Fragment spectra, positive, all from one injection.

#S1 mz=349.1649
high, 15-50%:
107.0855 [C8H11+]; 109.0649 [C7H9O+]; 119.0855 [C9H11+]; 121.1014 [C9H13+]; 123.0805 [C8H11O+]; 157.1017 [C12H13+]; 159.1179; 185.1328 [C14H17+]; 197.1328 [C15H17+]; 211.1121 [C15H15O+]; 243.1392; 257.1545 [C17H21O2+ loss of C2H4O4]; 271.1332 [C17H19O3+ loss of C2H6O3]; 271.1692 [C18H23O2+ loss of CH2O4]; 285.1506; 285.1805; 303.1591 [C18H23O4+ loss of CH2O2]; 313.1439 [C19H21O4+ loss of 2 H2O]; 313.1772
top, >50%:
331.1540 [C19H23O5+ loss of H2O]; 331.1917; 349.1631 [C19H25O6+ (precursor)]
ID: C19H25O6+; most likely C19H24O6 as [M+H]+. No structure assigned. RT = 397 s

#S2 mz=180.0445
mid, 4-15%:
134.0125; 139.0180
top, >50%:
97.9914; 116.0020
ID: Probably not a sample metabolite as such: calcium adduct ion, CaC6H10N3O+. RT = 400 s

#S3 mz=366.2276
mid, 4-15%:
133.1015 [C10H13+]; 171.1170 [C13H15+]; 201.1278 [C14H17O+]; 203.1071 [C13H15O2+]; 239.1436 [C17H19O+]; 267.1379 [C18H19O2+ loss of C2H13NO3]; 287.1642 [C18H23O3+ loss of C2H9NO2]; 348.1837
high, 15-50%:
243.1384; 257.1535 [C17H21O2+]; 285.1487 [C18H21O3+ loss of C2H11NO2]; 285.1854 [C19H25O2+ loss of CH7NO3]; 313.1438; 313.1806 [C20H25O3+ loss of 2 H2O + NH3]; 321.1690 [C18H25O5+ loss of C2H7N]; 331.1910 [C20H27O4+ loss of H2O + NH3]; 349.2020 [C20H29O5+ loss of NH3]
top, >50%:
143.0856 [C11H11+]; 161.0962 [C11H13O+]; 303.1593 [C18H23O4+ loss of C2H9NO]; 331.1541; 349.1644
ID: C20H32NO5+; most likely C20H28O5 as [M+NH4]+. No structure assigned. RT = 401 s

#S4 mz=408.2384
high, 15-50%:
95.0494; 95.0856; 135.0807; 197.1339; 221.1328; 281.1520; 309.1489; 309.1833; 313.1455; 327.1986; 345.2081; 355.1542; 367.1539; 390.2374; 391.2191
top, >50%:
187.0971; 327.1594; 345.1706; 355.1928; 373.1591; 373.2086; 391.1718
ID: The ion is C22H34NO6+. This scan alone may not settle the call. RT = 412 s

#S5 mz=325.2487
high, 15-50%:
81.0701 [C6H9+]; 93.0699 [C7H9+]; 95.0855 [C7H11+]; 121.1012 [C9H13+]; 133.1012 [C10H13+]; 135.1169 [C10H15+]; 145.1013 [C11H13+]; 147.1170 [C11H15+]; 149.1331 [C11H17+]; 159.1172 [C12H15+]; 161.0962 [C11H13O+]; 171.1174 [C13H15+]; 175.1119 [C12H15O+]; 189.1274; 227.1793 [C17H23+ loss of CH10N2O3]; 237.1639; 272.2011 [C18H26NO+ loss of 2 H2O + NH3]; 291.1951; 325.2509 [C18H33N2O3+ (precursor)]
top, >50%:
255.1745; 273.1853; 290.2117 [C18H28NO2+ loss of H2O + NH3]
ID: Ion formula probably C18H33N2O3+. This scan alone may not settle the call. RT = 417 s

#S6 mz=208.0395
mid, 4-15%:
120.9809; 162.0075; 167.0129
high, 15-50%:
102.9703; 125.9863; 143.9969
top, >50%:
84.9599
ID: Probably not a sample metabolite as such: calcium adduct ion, CaC7H10N3O2+. RT = 421 s

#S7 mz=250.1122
high, 15-50%:
194.0496 [C7H8N5S+ loss of C4H8]
top, >50%:
182.0497 [C6H8N5S+ loss of C5H8]; 250.1123 [C11H16N5S+ (precursor)]
ID: [M+H]+ of C11H15N5S; best candidate, uncertain: N-(3-methylbut-2-enyl)-2-methylsulfanyl-7H-purin-6-amine, CSc1nc(NCC=C(C)C)c2[nH]cnc2n1. RT = 431 s.
Candidates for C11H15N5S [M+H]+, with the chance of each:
  N-(3-methylbut-2-enyl)-2-methylsulfanyl-7H-purin-6-amine, CSc1nc(NCC=C(C)C)c2[nH]cnc2n1 0.61
  not listed 0.39

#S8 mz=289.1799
mid, 4-15%:
135.0809 [C9H11O+]; 183.1174 [C14H15+]; 201.1279 [C14H17O+ loss of C4H8O2]; 225.1641 [C17H21+ loss of CH2O2 + H2O]
high, 15-50%:
119.0858 [C9H11+]; 145.1014 [C11H13+]; 159.1171 [C12H15+]; 171.1171 [C13H15+]; 173.0965 [C12H13O+]; 185.1327 [C14H17+]; 187.1116 [C13H15O+]; 189.1270 [C13H17O+]; 213.1275 [C15H17O+ loss of C3H8O2]; 219.1132; 231.1385 [C15H19O2+ loss of C3H6O]; 243.1748 [C17H23O+ loss of CH2O2]; 253.1594 [C18H21O+ loss of 2 H2O]; 271.1341
top, >50%:
229.1725; 247.1820; 271.1693 [C18H23O2+ loss of H2O]; 289.1807 [C18H25O3+ (precursor)]
ID: Ion formula probably C18H25O3+. RT = 434 s

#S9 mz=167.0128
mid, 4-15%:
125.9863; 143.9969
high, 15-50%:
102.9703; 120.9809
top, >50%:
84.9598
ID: Reads as inorganic or metal-containing ion. RT = 436 s

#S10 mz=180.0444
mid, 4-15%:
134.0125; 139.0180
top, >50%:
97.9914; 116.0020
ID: Probably not a sample metabolite as such: calcium adduct ion, CaC6H10N3O+. RT = 443 s

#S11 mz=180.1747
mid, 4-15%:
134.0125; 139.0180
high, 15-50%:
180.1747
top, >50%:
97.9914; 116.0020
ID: The ion is C12H22N+. This scan alone may not settle the call. Much of the strong signal is not assigned to this ion. RT = 444 s

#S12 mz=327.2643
mid, 4-15%:
85.0651 [C5H9O+]; 88.1122 [C5H14N+]; 110.0602 [C6H8NO+]; 128.0707 [C6H10NO2+]; 208.1330; 240.1601 [C13H22NO3+ loss of C5H13N]
high, 15-50%:
170.1540 [C10H20NO+]
top, >50%:
98.0965 [C6H12N+]; 198.1490 [C11H20NO2+]
ID: C18H35N2O3+; most likely C18H34N2O3 as [M+H]+. No structure assigned. RT = 446 s

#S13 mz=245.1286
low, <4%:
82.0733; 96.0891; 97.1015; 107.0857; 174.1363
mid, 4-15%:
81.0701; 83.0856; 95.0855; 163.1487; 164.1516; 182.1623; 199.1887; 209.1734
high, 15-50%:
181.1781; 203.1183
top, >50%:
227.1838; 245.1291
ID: Ion formula probably C14H17N2O2+. This scan alone may not settle the call. RT = 447 s

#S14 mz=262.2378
low, <4%:
90.9766; 100.0757 [C5H10NO+]; 118.0860 [C5H12NO2+]; 145.1009; 147.0805; 161.0961; 163.1115; 189.0913; 244.1348; 244.1705
mid, 4-15%:
88.0756 [C4H10NO+]; 122.0809 [C4H12NO3+]
high, 15-50%:
214.2165 [C13H28NO+ loss of CH4O2]
top, >50%:
262.2375 [C14H32NO3+ (precursor)]
ID: C14H32NO3+; most likely C14H31NO3 as [M+H]+. No structure assigned. RT = 453 s.
Candidates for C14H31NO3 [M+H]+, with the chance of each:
  N,N-bis(2-hydroxyethyl)decan-1-amine oxide, CCCCCCCCCC[N+]([O-])(CCO)CCO 0.21
  not listed 0.79

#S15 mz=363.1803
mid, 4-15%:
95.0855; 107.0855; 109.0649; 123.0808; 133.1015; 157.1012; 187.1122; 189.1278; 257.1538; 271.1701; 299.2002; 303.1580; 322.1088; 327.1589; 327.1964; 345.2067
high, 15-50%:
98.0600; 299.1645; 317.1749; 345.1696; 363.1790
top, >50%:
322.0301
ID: C20H27O6+; most likely C20H26O6 as [M+H]+. No structure assigned. RT = 456 s

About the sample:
Source given for the study: environmental samples
Acquired on: Q Exactive
Sample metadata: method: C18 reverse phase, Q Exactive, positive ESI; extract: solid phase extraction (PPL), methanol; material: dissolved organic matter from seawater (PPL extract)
Dataset: Lab ETNP 2017 and 2018
Accession: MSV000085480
